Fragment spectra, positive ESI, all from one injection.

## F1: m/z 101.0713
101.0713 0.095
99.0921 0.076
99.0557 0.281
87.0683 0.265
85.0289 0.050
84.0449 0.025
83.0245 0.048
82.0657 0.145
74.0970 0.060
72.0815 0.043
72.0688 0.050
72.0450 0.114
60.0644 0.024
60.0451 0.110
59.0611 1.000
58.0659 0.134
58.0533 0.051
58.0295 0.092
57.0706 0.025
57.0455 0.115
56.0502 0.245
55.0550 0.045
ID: Losses from the precursor: C2H2O to 59.0611, HNCO to 58.0659, CH3NO to 56.0502. C4H9N2O+; most likely C4H8N2O as [M+H]+. No structure assigned. RT 303 s.

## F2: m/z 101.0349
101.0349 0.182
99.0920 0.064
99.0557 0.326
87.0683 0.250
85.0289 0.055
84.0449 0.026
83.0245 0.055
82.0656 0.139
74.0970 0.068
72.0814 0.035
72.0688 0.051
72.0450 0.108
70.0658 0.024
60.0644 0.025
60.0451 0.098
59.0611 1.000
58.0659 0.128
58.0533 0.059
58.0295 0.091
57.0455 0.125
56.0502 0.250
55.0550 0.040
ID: Losses from the precursor: CO2 to 57.0455. C3H5N2O2+; most likely C3H4N2O2 as [M+H]+. No structure assigned. Much of the strong signal is not assigned to this ion. RT 304 s.

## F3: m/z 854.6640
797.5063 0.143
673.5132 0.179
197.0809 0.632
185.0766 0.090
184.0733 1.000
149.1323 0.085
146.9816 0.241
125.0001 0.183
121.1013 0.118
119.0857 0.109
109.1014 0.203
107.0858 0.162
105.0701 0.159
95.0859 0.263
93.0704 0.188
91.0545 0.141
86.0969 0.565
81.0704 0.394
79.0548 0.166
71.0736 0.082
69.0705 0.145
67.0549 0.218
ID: Low-mass fragments fit 109.1014 C8H13+, 95.0859 C7H11+, 86.0969 C5H12N+, 81.0704 C6H9+, 67.0549 C5H7+. RT 304 s.

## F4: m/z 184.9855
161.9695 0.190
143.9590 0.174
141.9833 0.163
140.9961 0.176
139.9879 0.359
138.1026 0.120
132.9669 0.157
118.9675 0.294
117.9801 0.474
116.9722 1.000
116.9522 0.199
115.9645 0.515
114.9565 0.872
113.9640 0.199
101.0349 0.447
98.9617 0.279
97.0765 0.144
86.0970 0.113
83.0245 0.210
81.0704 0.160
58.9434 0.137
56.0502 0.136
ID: Likely inorganic or metal-containing ion. RT 304 s.

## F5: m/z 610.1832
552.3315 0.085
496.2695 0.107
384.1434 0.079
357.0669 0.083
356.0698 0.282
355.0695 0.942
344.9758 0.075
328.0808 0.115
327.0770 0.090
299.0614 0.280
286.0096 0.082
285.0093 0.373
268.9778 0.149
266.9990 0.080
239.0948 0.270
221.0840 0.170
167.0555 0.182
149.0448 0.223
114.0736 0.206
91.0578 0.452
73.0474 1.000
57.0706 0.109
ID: Likely siloxane background ion. RT 305 s.

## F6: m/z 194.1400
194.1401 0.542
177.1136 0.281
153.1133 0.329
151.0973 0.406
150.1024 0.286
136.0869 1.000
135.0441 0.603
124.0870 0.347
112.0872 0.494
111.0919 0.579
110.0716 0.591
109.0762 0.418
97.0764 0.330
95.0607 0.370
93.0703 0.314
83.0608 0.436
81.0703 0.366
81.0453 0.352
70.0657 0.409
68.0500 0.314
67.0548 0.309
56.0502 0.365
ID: Losses from the precursor: NH3 to 177.1136. Ion formula probably C9H16N5+. RT 307 s.

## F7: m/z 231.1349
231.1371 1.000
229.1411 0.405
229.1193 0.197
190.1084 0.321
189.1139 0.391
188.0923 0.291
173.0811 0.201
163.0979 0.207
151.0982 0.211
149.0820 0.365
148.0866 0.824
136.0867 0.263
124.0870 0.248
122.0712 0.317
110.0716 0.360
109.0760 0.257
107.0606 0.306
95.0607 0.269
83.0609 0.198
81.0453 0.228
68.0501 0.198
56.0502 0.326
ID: Ion formula probably C11H15N6+. Another ion of the same compound would help confirm this. RT 307 s.

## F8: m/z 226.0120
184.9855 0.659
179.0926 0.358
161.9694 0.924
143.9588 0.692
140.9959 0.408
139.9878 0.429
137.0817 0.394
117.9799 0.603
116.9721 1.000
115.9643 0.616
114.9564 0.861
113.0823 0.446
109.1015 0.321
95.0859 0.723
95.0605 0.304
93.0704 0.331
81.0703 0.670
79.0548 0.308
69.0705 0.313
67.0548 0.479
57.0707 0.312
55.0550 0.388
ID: Likely inorganic or metal-containing ion. This scan alone may not settle the call. RT 308 s.

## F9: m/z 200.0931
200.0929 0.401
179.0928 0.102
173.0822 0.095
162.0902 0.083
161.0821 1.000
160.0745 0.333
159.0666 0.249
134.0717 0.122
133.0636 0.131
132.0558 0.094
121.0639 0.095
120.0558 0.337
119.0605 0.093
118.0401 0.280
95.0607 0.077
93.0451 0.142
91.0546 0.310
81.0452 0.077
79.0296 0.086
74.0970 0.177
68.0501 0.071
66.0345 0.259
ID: Ion formula probably C10H10N5+. Another ion of the same compound would help confirm this. RT 310 s.

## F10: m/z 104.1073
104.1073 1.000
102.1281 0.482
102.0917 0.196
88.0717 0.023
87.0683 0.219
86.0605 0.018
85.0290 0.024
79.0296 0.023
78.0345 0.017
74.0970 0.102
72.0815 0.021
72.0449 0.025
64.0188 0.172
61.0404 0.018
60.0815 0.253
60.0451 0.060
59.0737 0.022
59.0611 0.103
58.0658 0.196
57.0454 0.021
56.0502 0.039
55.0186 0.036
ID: Losses from the precursor: CH2O to 74.0970, C2H6O to 58.0658. Ion formula probably C5H14NO+. Possibly formed in the source. RT 310 s.

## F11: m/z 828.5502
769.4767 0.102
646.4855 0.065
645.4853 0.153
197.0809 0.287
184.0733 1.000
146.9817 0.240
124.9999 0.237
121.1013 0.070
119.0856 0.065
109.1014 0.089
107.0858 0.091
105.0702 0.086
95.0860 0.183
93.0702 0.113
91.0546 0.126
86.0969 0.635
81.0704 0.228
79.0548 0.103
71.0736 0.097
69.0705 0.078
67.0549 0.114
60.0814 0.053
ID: Ion formula probably C46H80NNaO8P+. RT 311 s.

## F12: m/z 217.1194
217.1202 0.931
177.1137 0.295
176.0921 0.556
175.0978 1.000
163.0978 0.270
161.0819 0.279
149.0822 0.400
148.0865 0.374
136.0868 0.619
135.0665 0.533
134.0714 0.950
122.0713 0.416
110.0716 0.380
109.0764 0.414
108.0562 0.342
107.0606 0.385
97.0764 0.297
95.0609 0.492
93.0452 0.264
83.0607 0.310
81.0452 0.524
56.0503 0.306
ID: Ion formula probably C10H13N6+. This scan alone may not settle the call. RT 311 s.

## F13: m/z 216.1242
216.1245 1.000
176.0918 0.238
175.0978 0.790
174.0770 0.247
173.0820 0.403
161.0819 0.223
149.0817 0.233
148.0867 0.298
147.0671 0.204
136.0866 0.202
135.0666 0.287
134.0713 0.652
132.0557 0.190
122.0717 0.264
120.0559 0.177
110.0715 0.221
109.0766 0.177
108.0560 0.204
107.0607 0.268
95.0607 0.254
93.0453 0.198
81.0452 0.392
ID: Losses from the precursor: C3H6 to 174.0770. Ion formula probably C11H14N5+. This scan alone may not settle the call. RT 311 s.

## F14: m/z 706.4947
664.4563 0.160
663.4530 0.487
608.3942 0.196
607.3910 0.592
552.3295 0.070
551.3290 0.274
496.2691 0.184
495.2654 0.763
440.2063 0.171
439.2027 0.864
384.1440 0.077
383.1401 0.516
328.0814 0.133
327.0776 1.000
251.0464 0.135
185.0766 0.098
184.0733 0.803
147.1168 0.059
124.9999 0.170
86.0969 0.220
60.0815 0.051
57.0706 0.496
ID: Low-mass fragments fit 147.1168 C11H15+, 86.0969 C5H12N+, 60.0815 C3H10N+, 57.0706 C4H9+. RT 312 s.

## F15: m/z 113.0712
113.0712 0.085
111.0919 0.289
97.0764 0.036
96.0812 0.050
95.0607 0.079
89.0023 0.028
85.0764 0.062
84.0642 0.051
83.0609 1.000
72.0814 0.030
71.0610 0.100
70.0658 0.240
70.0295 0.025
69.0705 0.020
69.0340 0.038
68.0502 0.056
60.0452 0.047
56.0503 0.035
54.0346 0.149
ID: Losses from the precursor: CH2O to 83.0609, HNCO to 70.0658. C5H9N2O+; most likely C5H8N2O as [M+H]+. No structure assigned. RT 313 s.
Candidates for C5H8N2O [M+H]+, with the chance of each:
- 2H-pyrimidin-1-ylmethanol, OCN1C=CC=NC1: 5%
- 3-(2-oxoethylamino)propanenitrile, N#CCCNCC=O: 5%
- other: 90%

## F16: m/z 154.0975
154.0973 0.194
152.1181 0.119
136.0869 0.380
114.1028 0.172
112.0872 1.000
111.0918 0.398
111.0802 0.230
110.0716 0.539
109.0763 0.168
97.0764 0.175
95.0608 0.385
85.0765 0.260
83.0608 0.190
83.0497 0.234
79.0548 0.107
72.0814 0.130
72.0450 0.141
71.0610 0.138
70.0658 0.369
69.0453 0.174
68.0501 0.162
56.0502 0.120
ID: Losses from the precursor: H2O to 136.0869, C2H2O to 112.0872, HNCO to 111.0918, CH3NO to 109.0763. Tentatively N-Acetylhistamine, CC(=O)NCCc1c[nH]cn1 (C7H11N3O, [M+H]+). RT 313 s.
Candidates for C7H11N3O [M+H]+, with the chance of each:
- N-Acetylhistamine, CC(=O)NCCc1c[nH]cn1: 59%
- other: 41%

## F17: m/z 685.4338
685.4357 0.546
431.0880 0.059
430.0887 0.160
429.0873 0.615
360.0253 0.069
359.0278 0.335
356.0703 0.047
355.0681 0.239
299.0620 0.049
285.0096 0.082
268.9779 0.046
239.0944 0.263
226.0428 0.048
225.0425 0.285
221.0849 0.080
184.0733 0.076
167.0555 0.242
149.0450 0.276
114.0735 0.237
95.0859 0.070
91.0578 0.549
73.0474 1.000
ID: Ion formula C42H63NaO4P+; adduct and structure open. Another ion of the same compound would help confirm this. Much of the strong signal is not assigned to this ion. RT 314 s.

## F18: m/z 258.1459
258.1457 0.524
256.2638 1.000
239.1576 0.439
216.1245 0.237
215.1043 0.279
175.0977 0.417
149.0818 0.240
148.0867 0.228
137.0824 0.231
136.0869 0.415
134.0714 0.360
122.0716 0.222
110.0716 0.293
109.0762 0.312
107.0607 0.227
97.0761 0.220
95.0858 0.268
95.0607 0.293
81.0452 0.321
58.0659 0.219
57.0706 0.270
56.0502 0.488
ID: Ion formula probably C12H16N7+. Another ion of the same compound would help confirm this. RT 319 s.

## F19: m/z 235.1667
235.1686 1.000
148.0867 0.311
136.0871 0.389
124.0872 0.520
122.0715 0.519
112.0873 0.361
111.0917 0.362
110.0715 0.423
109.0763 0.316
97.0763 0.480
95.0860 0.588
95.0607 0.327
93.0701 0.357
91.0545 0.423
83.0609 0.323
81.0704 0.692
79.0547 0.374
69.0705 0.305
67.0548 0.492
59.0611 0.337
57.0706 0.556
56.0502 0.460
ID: Ion formula probably C11H19N6+. Another ion of the same compound would help confirm this. RT 321 s.

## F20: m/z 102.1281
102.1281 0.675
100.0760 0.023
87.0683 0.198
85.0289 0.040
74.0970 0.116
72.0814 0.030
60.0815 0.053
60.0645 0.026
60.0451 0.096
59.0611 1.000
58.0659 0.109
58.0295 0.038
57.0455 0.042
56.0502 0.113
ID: Losses from the precursor: C2H4 to 74.0970. Ion formula C6H16N+; adduct and structure open. This scan alone may not settle the call. RT 324 s.

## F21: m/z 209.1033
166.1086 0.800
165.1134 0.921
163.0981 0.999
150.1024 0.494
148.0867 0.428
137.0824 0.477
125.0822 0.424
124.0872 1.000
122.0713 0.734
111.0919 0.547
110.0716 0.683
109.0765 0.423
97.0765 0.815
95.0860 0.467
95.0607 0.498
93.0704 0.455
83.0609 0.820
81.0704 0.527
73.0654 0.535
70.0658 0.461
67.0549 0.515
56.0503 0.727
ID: Losses from the precursor: CO2 to 165.1134, CH2O2 to 163.0981. Ion formula probably C9H13N4O2+. This scan alone may not settle the call. RT 325 s.

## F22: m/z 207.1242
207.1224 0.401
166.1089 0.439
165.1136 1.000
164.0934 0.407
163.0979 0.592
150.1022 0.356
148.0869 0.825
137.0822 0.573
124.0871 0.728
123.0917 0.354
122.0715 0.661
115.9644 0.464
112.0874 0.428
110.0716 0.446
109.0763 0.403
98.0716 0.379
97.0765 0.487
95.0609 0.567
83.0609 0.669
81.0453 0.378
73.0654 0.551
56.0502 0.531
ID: Losses from the precursor: C2H2O to 165.1136. C10H15N4O+; most likely C10H14N4O as [M+H]+. No structure assigned. This scan alone may not settle the call. RT 326 s.

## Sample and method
Source: Mus musculus
MS platform: Q Exactive
Preparation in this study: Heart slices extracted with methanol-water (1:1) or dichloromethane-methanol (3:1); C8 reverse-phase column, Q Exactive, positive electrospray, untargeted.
Material: heart slices
Latitude and longitude as deposited: 35.19 N, 97.44 W
Method: C8 column, positive mode, Q Exactive
Extract: methanol-water (1:1)
Study: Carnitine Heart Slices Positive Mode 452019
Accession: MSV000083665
